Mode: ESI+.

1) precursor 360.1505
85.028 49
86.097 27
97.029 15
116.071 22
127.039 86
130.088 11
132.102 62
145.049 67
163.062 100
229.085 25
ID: Composition C12H26NO11+; not identified further. Likely class: Organooxygen compounds. tR 0.3 min.
Peak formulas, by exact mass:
  145.049 C6H9O4+
  127.039 C6H7O3+
  97.029 C5H5O2+
  85.028 C4H5O2+

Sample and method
Organism: Citrus sinensis
Instrument: maXis 4G
Study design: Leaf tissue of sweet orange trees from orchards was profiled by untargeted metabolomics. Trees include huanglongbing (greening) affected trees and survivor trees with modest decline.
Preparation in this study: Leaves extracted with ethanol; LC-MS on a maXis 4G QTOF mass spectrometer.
Material: leaf
Extract: ethanol
Method: maXis 4G LC-MS
Data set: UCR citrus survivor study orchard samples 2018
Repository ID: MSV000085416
